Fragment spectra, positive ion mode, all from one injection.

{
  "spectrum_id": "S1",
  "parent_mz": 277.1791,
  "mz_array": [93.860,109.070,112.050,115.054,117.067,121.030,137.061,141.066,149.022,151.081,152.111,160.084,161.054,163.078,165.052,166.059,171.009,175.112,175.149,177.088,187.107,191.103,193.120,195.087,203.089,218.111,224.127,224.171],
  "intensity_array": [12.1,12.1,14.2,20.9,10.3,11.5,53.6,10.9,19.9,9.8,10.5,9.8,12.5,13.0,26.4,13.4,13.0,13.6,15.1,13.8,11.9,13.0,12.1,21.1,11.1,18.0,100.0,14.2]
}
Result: Low-mass fragments fit 115.054 C9H7+. Eluted at 6.8 min.

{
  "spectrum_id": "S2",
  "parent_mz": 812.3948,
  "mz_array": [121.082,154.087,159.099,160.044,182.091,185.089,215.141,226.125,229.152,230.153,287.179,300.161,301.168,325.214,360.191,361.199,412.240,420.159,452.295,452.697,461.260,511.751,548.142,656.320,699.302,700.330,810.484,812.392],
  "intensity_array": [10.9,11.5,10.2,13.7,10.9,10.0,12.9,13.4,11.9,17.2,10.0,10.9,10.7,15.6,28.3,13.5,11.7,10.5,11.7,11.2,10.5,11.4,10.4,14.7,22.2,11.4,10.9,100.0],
  "label": ["","C8H12NO2+","","","C8H12N3O2+","","","","","C15H20NO+","","","","","","","","","","","","","","","","","","C41H55N7NaO9+ precursor"]
}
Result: Best ion formula, uncertain: C41H55N7NaO9+. This ion alone may not settle the call. Estimated probability 0.71. Eluted at 4.2 min.

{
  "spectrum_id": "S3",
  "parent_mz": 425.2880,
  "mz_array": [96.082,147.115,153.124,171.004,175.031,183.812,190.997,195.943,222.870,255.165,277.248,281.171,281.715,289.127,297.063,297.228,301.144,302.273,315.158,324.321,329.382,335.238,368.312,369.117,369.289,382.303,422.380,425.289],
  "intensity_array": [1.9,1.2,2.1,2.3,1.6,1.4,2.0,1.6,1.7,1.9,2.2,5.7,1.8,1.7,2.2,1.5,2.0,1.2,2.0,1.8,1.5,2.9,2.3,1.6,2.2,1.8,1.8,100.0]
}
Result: Best ion formula, uncertain: C22H42NaO6+. This ion alone may not settle the call. Eluted at 8.6 min.

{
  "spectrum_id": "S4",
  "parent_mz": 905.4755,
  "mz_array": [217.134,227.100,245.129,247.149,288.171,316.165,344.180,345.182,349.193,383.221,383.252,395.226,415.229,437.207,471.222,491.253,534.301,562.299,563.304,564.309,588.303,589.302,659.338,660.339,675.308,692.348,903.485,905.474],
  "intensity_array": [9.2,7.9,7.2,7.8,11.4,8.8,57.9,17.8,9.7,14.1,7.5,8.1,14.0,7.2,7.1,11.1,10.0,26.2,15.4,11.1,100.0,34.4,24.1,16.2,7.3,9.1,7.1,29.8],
  "label": ["C13H17N2O+","","","","","C17H22N3O3+","","","","","","","","","","","","","","","","","","","","","","C46H65N8O11+ precursor"]
}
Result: [M+H]+ of C46H64N8O11; a weak lead is CC(NC(=O)C(NC(=O)C(N)Cc1ccccc1)C(C)C)C(=O)N1CCCC1C(=O)NC(Cc1ccccc1)C(=O)N1CCCC1C(=O)NC(CCC(=O)O)C(=O)NC(C(=O)O)C(C)C or something close to it. Class: Carboxylic acids and derivatives. Estimated probability 0.60. Eluted at 4.3 min.
Candidates for C46H64N8O11 [M+H]+, with the chance of each: CC(NC(=O)C(NC(=O)C(N)Cc1ccccc1)C(C)C)C(=O)N1CCCC1C(=O)NC(Cc1ccccc1)C(=O)N1CCCC1C(=O)NC(CCC(=O)O)C(=O)NC(C(=O)O)C(C)C: 0.60; something else: 0.40

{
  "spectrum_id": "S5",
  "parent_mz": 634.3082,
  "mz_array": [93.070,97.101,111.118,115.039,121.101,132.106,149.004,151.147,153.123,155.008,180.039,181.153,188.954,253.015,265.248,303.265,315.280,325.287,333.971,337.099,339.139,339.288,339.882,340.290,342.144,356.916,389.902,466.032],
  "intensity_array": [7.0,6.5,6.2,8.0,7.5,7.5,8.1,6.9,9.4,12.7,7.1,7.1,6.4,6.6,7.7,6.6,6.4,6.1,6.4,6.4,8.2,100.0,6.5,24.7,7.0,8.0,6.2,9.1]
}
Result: Low-mass fragments fit 121.101 C9H13+, 115.039 C5H7O3+, 111.118 C8H15+, 97.101 C7H13+, 93.070 C7H9+. Eluted at 6.4 min.

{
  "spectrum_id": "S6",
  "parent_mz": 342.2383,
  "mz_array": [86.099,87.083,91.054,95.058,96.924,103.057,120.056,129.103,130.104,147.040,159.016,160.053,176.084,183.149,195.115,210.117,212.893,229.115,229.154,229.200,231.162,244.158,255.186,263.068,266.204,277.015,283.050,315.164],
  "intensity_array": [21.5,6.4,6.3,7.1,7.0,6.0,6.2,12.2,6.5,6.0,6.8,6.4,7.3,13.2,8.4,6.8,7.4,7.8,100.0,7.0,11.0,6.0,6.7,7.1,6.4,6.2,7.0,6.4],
  "label": ["","","C7H7+","","","","C6H6N3+","C6H13N2O+","","C4H7N2O4+","","","","C10H19N2O+","C15H15+","","","","C11H21N2O3+","","","","","","C11H28N3O4+ (C6H4 lost)","","",""]
}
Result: Ion C17H32N3O4+, likely [M+H]+ of C17H31N3O4; structure open. Estimated probability 0.82. Eluted at 3.2 min.
Candidates for C17H31N3O4 [M+H]+, with the chance of each: diprotin A, CCC(C)C(N)C(=O)N1CCCC1C(=O)NC(C(=O)O)C(C)CC: 0.20; something else: 0.80

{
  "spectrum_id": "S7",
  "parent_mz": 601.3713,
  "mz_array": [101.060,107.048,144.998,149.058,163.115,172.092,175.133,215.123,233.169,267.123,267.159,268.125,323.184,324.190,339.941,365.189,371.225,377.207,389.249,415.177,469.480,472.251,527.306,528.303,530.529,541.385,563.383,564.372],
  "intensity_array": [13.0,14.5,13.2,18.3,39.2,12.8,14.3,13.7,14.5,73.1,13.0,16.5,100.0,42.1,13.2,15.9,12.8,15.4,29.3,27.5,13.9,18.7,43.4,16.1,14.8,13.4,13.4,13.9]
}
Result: Best ion formula, uncertain: C35H53O8+. This scan alone may not settle the call. Much of the strong signal is not assigned to this ion. Eluted at 8.5 min.

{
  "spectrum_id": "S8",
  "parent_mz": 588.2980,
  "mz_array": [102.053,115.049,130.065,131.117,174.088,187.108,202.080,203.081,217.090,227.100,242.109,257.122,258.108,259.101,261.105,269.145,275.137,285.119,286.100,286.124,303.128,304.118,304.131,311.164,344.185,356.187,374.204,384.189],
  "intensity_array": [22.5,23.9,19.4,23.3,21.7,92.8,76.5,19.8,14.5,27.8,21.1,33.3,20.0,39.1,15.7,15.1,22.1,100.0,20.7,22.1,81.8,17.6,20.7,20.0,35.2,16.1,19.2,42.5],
  "label": ["","","C9H8N+","C6H15N2O+","C6H12N3O3+","C8H15N2O3+","","C11H11N2O2+","","","C5H16N5O6+","","","","C5H17N4O8+","C8H21N4O6+","","","C6H16N5O8+","","","","","","","","",""]
}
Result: Ion C24H42N7O10+, likely [M+H]+ of C24H41N7O10; structure open. Class: Carboxylic acids and derivatives. This scan alone may not settle the call. Estimated probability 0.87. Eluted at 2.6 min.

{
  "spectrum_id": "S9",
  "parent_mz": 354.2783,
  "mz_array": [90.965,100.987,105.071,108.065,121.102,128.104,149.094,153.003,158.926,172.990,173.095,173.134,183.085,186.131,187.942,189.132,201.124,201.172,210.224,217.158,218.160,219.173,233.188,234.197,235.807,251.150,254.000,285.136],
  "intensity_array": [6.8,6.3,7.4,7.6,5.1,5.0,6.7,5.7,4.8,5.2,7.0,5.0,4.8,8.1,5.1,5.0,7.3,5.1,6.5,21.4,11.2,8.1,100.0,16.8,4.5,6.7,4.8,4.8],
  "label": ["","","","","C9H13+","","","","","","C12H13O+","","","","","","","","","C15H21O+","","C15H23O+","C16H25O+","","","","",""]
}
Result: Best ion formula, uncertain: C24H36NO+. Estimated probability 0.57. Eluted at 6.0 min.

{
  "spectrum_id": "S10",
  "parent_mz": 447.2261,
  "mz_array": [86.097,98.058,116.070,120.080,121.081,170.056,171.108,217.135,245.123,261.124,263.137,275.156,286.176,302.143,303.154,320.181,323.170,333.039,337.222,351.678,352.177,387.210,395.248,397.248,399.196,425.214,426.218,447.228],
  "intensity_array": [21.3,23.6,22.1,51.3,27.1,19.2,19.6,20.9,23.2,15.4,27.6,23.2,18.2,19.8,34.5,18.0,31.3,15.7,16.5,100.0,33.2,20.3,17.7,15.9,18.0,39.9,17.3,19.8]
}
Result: Low-mass fragments fit 116.070 C5H10NO2+, 86.097 C5H12N+. Eluted at 4.2 min.

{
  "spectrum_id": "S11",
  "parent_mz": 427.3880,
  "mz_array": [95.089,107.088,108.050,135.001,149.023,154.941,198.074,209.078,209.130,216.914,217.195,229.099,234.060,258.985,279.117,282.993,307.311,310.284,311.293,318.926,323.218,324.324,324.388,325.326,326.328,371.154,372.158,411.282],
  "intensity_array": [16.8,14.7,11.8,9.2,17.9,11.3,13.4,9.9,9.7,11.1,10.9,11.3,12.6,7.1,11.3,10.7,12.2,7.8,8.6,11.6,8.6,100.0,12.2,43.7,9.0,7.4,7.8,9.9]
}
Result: Ion C25H51N2O3+, likely [M+H]+ of C25H50N2O3; structure open. Much of the strong signal is not assigned to this ion. Eluted at 7.4 min.

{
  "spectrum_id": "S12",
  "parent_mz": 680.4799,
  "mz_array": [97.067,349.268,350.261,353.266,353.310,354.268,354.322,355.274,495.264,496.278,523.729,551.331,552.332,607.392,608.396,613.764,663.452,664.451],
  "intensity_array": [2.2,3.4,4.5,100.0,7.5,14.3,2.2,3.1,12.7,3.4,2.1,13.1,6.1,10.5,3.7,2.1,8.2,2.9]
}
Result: Best ion formula, uncertain: C42H67NO4P+. Eluted at 8.5 min.

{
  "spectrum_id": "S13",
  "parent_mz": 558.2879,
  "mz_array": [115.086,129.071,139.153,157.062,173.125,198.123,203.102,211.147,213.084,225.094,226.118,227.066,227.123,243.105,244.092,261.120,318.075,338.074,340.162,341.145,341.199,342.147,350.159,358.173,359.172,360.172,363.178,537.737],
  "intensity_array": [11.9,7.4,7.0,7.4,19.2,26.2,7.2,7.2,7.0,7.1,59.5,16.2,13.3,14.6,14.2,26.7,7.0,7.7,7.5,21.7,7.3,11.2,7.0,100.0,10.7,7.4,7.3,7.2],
  "label": ["C5H11N2O+","","","","","C9H16N3O2+","","C16H19+","","","C10H16N3O3+","","","","","","","","","C14H21N4O6+","C12H29N4O7+","C11H24N3O9+","","C14H24N5O6+","","C10H26N5O9+","",""]
}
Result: Best ion formula, uncertain: C23H40N7O9+. Estimated probability 0.57. Eluted at 2.5 min.
Candidates for C23H39N7O9 [M+H]+, with the chance of each: CC(C)CC(NC(=O)C(N)CO)C(=O)N1CCCC1C(=O)NC(CCC(N)=O)C(=O)NC(CC(N)=O)C(=O)O: 0.15; CC(C)C(N)C(=O)NC(C(=O)N1CCCC1C(=O)NC(CCC(N)=O)C(=O)NCC(=O)NCC(=O)O)C(C)O (in silico): 0.03; something else: 0.82

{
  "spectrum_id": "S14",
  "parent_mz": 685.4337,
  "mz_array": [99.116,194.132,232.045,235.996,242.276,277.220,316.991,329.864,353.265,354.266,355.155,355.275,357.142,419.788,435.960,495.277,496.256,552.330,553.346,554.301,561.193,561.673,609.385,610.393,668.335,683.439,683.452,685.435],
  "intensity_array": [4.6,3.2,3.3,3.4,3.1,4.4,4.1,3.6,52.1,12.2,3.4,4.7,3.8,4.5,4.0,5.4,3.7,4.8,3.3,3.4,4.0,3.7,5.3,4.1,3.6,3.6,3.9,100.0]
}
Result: The ion is C42H63NaO4P+. This ion alone may not settle the call. Eluted at 8.4 min.

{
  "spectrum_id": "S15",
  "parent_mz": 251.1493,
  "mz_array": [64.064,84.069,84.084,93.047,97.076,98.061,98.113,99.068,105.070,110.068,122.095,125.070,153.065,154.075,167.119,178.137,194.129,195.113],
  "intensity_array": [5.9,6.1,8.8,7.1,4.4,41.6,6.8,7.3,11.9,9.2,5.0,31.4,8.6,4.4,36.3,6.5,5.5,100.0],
  "label": ["","","","","C5H9N2+","C5H8NO+","","","C8H9+","","C8H12N+","C6H9N2O+","C7H9N2O2+ (C5H10N2 lost)","","","","C10H16N3O+ (C2H3NO lost)","C10H15N2O2+ (C2H4N2 lost)"]
}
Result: Best ion formula, uncertain: C12H19N4O2+. Estimated probability 0.51. Eluted at 1.0 min.

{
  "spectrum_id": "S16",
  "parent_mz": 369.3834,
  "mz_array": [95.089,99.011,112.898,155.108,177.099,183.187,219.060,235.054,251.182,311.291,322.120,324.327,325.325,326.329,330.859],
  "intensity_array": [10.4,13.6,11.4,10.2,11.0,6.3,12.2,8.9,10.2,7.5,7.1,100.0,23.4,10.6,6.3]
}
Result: The ion is C23H49N2O+. This scan alone may not settle the call. Eluted at 7.8 min.

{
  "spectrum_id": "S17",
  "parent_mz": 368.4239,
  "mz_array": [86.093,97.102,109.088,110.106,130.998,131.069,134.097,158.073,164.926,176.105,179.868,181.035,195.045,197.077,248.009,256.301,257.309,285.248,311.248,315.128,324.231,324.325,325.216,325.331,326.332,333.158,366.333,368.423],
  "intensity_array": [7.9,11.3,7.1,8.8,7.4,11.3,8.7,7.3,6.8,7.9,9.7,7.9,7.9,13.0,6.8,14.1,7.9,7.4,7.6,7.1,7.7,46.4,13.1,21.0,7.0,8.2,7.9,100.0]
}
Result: Best ion formula, uncertain: C25H54N+. Eluted at 8.2 min.

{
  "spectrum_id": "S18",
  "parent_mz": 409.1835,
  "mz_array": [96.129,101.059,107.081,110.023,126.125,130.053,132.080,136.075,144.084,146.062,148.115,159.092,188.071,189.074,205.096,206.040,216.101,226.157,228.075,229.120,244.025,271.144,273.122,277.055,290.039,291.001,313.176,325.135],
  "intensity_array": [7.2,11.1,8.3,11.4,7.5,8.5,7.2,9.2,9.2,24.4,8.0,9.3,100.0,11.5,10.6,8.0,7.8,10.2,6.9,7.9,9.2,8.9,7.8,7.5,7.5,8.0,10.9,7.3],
  "label": ["","C5H9O2+","C3H11N2O2+","C5H4NO2+","","","C9H10N+","C8H10NO+","","","","C10H11N2+","C11H10NO2+","","C11H13N2O2+","","C13H14NO2+","C16H20N+","C12H10N3O2+","C15H17O2+","","C16H19N2O2+","C15H17N2O3+","","","","C20H25O3+ (C2N4O lost)",""]
}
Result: Ion C22H25N4O4+, likely [M+H]+ of C22H24N4O4; structure open. This scan alone may not settle the call. Estimated probability 0.70. Eluted at 2.4 min.

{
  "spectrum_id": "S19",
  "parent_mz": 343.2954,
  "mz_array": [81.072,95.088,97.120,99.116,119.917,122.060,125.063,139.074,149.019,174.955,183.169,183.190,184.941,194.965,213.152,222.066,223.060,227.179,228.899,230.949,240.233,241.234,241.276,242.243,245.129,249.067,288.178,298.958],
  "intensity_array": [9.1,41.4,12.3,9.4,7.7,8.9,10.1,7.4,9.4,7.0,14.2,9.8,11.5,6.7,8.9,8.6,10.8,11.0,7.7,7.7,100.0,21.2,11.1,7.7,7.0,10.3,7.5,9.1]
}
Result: The ion is C19H39N2O3+. Much of the strong signal is not assigned to this ion. Eluted at 5.5 min.

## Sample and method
Source: Pseudomonas aeruginosa
Acquired on: maXis
Preparation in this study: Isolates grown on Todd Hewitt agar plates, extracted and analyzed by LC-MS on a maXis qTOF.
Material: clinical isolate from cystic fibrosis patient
Medium: Todd Hewitt agar
Data set: CF Strains Todd Hewitt Agar
Keywords: Cystic fibrosis, bacterial isolates
